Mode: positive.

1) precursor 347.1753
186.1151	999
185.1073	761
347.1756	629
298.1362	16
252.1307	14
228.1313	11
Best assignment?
Ion C22H23N2O2+, likely [M+H]+ of C22H22N2O2; structure open. Observed at 200 s.

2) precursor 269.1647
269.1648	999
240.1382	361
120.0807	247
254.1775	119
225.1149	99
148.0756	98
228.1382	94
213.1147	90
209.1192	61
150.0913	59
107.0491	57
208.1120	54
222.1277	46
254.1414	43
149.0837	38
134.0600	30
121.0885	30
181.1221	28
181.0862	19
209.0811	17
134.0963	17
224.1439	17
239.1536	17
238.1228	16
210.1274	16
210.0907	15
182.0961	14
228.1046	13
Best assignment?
Ion C17H21N2O+, likely [M+H]+ of C17H20N2O; structure open. Observed at 197 s.
Candidates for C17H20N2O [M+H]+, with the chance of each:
  Michler`s ketone, CN(C)c1ccc(C(=O)c2ccc(N(C)C)cc2)cc1 (12%)
  something else (88%)

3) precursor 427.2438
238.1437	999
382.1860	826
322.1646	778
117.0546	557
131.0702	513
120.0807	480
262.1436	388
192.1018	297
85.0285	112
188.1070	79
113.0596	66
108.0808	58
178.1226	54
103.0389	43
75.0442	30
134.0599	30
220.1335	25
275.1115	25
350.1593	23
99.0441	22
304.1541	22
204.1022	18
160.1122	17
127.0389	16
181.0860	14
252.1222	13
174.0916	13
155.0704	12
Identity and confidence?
Mass differences fit C2H7N to 382.1860. Ion formula probably C21H35N2O7+. Observed at 204 s.

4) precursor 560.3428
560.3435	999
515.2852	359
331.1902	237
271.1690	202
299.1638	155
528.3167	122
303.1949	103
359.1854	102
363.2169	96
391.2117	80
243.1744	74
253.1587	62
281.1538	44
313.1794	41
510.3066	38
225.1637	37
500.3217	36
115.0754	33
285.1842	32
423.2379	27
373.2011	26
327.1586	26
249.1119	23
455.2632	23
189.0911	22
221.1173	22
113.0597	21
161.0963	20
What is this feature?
Mass differences fit CH4O to 528.3167, C2H7N to 515.2852. Assigned ions: 515.2852 C27H39N4O6+, 331.1902 C20H27O4+, 271.1690 C18H23O2+. Ion formula probably C29H46N5O6+. Observed at 206 s.
Candidates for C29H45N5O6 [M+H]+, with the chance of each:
  Cc1noc(C)c1NC(=O)Nc1ccc2c(c1)C(=O)N(C(C)CO)CC(C)C(CN(C)C)OCCCCC(C)O2 (45%)
  something else (55%)

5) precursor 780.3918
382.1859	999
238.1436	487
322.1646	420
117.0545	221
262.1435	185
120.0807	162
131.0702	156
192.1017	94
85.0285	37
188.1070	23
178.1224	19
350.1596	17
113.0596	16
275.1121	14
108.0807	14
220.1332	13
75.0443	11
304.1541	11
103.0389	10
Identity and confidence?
Small ions: 131.0702 C6H11O3+, 120.0807 C8H10N+, 117.0545 C5H9O3+. Often a marker: 120.0807 (phenylalanine immonium); isomers are possible. No formula scored well. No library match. Observed at 205 s.

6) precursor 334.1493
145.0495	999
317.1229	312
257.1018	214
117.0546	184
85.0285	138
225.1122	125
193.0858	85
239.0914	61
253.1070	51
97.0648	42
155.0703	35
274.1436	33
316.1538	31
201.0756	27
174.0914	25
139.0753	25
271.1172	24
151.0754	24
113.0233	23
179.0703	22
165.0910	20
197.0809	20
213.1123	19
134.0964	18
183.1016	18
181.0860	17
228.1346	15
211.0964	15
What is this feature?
Mass differences fit NH3 to 317.1229. Fragment formulas: 317.1229 C14H21O8+, 257.1018 C12H17O6+, 145.0495 C6H9O4+, 117.0546 C5H9O3+. Ion formula probably C14H24NO8+. Observed at 197 s.

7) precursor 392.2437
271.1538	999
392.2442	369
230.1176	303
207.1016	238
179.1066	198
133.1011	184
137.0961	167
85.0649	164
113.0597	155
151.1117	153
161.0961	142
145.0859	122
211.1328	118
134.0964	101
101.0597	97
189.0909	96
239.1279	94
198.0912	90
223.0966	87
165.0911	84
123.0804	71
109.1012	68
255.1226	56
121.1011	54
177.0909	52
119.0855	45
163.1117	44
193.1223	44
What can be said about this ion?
Fragments: 271.1538 C14H23O5+, 230.1176 C14H16NO2+, 207.1016 C12H15O3+, 179.1066 C11H15O2+. Ion formula probably C22H34NO5+. Observed at 210 s.

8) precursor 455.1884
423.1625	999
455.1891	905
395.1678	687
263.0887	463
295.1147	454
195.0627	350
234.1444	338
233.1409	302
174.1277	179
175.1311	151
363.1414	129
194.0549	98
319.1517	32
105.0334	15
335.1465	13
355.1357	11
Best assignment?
Mass differences fit CH4O to 423.1625, C2H4O2 to 395.1678. Ion formula probably C20H32NaO10+. Likely class: Carboxylic acids and derivatives. Another ion of the same compound would help confirm this. Observed at 207 s.

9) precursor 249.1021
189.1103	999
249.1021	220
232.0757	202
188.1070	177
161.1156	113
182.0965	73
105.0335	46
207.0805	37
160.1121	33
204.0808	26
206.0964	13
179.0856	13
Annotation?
Mass differences fit NH3 to 232.0757. Ranked ion formulas (unconfirmed): C8H17N4O3S+ (score 0.15, explains 83%). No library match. Observed at 209 s.

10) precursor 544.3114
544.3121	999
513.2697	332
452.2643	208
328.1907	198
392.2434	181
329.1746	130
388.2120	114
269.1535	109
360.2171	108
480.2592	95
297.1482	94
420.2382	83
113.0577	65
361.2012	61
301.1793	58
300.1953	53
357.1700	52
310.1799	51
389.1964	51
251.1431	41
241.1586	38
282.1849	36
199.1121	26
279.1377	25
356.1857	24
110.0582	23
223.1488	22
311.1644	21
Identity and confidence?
Mass differences fit CH5N to 513.2697. No formula scored well. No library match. Observed at 202 s.

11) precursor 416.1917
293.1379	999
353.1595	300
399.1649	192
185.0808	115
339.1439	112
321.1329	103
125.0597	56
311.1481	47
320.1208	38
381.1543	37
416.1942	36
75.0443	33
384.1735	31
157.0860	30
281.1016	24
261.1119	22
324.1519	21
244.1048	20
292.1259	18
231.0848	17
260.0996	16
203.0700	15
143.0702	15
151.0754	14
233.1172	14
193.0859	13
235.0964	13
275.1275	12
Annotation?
Mass differences fit NH3 to 399.1649. Small ions: 125.0597 C7H9O2+. No formula scored well. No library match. Observed at 204 s.

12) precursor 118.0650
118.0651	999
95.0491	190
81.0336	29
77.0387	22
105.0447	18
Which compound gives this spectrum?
Ion formula probably C8H8N+. Observed at 206 s.

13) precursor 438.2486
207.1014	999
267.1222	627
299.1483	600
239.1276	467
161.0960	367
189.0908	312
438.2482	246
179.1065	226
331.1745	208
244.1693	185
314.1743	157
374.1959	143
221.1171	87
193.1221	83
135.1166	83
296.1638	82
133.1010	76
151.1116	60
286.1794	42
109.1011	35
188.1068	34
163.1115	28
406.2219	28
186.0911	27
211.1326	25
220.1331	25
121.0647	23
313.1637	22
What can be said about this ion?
Peaks explained: 299.1483 C15H23O6+, 267.1222 C14H19O5+, 239.1276 C13H19O4+, 207.1014 C12H15O3+. Ion formula probably C23H36NO7+. Observed at 207 s.

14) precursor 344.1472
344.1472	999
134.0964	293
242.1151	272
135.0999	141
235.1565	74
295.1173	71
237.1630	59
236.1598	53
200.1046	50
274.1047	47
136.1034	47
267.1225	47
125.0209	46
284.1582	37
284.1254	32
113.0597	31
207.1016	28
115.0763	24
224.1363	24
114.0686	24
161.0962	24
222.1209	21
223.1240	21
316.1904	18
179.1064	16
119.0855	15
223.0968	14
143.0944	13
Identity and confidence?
Mass differences fit C2H4O2 to 284.1254. Ion formula probably C17H23NNaO5+. Another ion of the same compound would help confirm this. Observed at 198 s.

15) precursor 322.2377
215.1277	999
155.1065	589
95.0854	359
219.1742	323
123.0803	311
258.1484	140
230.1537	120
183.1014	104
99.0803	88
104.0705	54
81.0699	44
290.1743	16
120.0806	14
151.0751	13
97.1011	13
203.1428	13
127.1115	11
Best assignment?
Ion formula probably C19H32NO3+. Observed at 207 s.

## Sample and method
Sample origin: Homo sapiens
Instrument: Q Exactive
Preparation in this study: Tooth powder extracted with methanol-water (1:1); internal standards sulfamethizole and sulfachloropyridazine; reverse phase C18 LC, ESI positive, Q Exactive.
Clinical group: no disease reported
Method: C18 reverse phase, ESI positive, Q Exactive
Extract: methanol-water (1:1)
Material: tooth powder
Project: phase2 1000 teeth
